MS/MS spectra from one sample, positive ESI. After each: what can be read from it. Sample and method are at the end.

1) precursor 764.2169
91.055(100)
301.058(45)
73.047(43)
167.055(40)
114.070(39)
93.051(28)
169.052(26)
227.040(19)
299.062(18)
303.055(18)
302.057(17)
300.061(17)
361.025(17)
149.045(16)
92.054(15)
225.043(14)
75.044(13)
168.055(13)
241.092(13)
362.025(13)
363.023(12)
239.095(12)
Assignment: By mass alone: 168.055 C10H6N3+, 167.055 C6H7N4O2+, 149.045 C6H5N4O+, 75.044 C3H7O2+. Formula: undetermined. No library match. Eluted at 1289 s.

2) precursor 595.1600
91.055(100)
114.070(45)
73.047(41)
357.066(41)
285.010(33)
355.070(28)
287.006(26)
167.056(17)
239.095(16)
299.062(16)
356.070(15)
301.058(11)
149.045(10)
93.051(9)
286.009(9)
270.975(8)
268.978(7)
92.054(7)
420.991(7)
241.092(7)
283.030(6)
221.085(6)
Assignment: By mass alone: 167.056 C6H7N4O2+, 149.045 C6H5N4O+. Formula: undetermined. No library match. Eluted at 1271 s.

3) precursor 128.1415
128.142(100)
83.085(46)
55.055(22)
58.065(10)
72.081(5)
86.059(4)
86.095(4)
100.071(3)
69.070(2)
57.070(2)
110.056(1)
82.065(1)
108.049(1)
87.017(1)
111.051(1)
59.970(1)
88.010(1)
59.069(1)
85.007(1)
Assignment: By mass alone: 83.085 C6H11+. Formula: undetermined. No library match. Eluted at 1246 s.

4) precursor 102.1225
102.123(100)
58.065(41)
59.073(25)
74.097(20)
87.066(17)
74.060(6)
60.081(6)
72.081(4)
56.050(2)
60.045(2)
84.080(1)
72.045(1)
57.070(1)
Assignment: Formula: undetermined. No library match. Eluted at 1256 s.

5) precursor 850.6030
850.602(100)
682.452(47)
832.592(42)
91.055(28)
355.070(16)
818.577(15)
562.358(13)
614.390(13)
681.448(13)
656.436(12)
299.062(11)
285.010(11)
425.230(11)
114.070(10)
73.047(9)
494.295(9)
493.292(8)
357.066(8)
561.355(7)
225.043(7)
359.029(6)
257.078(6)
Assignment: Formula: undetermined. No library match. Eluted at 1266 s.

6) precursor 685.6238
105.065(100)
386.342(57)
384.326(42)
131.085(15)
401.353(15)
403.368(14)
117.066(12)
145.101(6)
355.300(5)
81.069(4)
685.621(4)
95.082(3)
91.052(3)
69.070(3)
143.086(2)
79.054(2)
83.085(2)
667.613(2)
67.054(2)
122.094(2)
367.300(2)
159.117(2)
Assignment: Ion C44H81N2O3+, likely [M+H]+ of C44H80N2O3; structure open. Eluted at 1255 s.

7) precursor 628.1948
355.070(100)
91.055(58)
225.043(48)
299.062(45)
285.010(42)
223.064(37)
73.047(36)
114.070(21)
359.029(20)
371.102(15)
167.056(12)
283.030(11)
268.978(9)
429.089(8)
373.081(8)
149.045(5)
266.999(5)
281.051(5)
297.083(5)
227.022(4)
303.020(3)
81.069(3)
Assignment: Reads as siloxane background ion. Eluted at 1241 s.

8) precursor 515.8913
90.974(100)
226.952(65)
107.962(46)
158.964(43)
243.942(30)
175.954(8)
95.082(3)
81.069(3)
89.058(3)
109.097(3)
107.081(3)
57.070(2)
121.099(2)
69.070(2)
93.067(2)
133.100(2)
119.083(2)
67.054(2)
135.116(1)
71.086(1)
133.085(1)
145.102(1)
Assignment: Reads as inorganic or metal-containing ion. Eluted at 1254 s.

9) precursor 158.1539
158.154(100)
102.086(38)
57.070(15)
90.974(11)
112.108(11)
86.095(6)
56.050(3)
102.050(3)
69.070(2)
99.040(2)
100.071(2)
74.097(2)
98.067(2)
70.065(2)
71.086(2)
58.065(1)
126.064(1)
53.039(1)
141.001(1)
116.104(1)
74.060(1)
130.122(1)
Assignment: Ion C9H20NO+, likely [M+H]+ of C9H19NO; structure open. Eluted at 1266 s.

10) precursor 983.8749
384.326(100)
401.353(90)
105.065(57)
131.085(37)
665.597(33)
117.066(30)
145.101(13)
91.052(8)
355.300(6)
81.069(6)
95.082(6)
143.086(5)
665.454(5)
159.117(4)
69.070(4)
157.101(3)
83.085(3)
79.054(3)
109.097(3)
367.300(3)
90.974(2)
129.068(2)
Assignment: By mass alone: 131.085 C10H11+, 105.065 C3H9N2O2+, 81.069 C6H9+. Formula: undetermined. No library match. Eluted at 1246 s.

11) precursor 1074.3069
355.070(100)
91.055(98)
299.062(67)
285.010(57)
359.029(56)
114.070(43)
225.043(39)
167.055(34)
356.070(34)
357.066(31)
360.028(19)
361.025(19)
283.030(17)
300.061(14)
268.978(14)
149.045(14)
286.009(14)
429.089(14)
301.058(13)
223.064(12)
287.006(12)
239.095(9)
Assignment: Reads as siloxane background ion. Eluted at 1299 s.

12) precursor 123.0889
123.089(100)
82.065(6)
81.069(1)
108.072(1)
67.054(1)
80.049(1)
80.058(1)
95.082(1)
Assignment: Formula: undetermined. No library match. Eluted at 1292 s.

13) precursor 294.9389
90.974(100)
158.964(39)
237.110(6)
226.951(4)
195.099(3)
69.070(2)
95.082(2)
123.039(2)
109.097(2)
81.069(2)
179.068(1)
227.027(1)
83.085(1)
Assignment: Reads as inorganic or metal-containing ion. Eluted at 1257 s.

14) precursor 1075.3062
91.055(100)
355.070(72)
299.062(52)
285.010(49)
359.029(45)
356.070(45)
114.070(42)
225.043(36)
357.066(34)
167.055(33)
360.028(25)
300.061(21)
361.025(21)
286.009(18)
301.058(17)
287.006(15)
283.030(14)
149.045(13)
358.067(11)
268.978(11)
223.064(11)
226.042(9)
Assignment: Reads as siloxane background ion. Eluted at 1305 s.

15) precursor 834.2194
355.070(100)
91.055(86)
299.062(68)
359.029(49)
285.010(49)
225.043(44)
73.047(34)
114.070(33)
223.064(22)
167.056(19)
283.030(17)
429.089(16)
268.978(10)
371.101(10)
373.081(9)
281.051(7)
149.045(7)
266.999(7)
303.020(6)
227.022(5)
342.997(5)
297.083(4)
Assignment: Reads as siloxane background ion. Eluted at 1304 s.

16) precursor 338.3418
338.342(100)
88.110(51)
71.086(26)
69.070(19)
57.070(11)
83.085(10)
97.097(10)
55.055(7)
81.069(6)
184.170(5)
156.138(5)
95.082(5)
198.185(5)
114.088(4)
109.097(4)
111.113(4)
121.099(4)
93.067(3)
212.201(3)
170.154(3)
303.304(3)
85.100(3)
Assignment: Ion C22H44NO+, likely [M+H]+ of C22H43NO; structure open. Likely class: Fatty Acyls. Eluted at 1254 s.
Peak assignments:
- 55.055 = C4H7+
- 57.070 = C4H9+
- 69.070 = C5H9+
- 71.086 = C5H11+
- 81.069 = C6H9+
- 83.085 = C6H11+
- 85.100 = C6H13+
- 156.138 = C9H18NO+
- 170.154 = C10H20NO+
- 184.170 = C11H22NO+
- 198.185 = C12H24NO+
- 212.201 = C13H26NO+
- 303.304 = C22H39+ (H2O + NH3 lost)
- 338.342 = C22H44NO+ (precursor)
Structure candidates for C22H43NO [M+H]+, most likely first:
- CCCCC=CCCCCCCCCCCC(=O)NCCCCC (in silico): 0.17
- not listed: 0.83

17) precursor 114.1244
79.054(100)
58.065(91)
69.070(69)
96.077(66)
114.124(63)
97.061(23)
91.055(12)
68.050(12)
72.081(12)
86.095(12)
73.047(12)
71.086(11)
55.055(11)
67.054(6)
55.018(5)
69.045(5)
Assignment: Formula: undetermined. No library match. Eluted at 1281 s.

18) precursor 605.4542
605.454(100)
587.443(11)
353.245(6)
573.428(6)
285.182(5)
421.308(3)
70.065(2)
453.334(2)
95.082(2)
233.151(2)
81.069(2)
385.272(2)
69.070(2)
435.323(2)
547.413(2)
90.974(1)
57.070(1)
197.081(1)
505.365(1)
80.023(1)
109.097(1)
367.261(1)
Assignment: By mass alone: 81.069 C6H9+, 70.065 C4H8N+, 69.070 C5H9+. Formula: undetermined. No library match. Eluted at 1253 s.

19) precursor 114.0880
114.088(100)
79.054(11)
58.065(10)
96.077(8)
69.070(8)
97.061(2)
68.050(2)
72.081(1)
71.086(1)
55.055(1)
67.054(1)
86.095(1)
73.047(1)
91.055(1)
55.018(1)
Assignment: Mass differences fit NH3 to 97.061, H2O to 96.077. Formula: undetermined. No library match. Eluted at 1292 s.

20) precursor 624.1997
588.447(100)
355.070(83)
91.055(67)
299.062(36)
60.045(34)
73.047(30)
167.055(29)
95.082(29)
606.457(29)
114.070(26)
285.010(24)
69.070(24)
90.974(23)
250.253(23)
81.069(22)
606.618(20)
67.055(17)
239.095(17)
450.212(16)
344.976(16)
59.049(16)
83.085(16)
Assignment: By mass alone: 167.055 C6H7N4O2+, 83.085 C6H11+, 81.069 C6H9+, 69.070 C5H9+. Formula: undetermined. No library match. Eluted at 1268 s.

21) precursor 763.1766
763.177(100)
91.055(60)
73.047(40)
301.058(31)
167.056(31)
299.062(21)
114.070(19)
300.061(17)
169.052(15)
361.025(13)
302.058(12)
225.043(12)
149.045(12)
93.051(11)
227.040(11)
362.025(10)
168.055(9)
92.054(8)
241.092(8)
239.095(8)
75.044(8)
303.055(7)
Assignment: By mass alone: 168.055 C10H6N3+, 167.056 C6H7N4O2+, 149.045 C6H5N4O+, 75.044 C3H7O2+. Formula: undetermined. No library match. Eluted at 1286 s.

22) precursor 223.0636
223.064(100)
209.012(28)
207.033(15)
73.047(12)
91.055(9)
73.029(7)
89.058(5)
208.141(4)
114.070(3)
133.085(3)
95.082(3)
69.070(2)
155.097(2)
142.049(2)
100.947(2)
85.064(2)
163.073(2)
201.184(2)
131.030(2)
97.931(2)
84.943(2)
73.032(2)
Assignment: By mass alone: 133.085 C6H13O3+, 85.064 C5H9O+, 73.029 C3H5O2+, 69.070 C5H9+. Formula: undetermined. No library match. Eluted at 1279 s.

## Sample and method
Organism: Caenorhabditis elegans
Instrument: Q Exactive HF
Preparation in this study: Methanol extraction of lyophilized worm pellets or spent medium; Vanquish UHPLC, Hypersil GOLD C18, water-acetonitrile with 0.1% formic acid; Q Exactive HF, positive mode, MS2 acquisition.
Run details: method: positive ion mode; genotype: cest-33 mutant; material: spent medium (exo-metabolome)
Study: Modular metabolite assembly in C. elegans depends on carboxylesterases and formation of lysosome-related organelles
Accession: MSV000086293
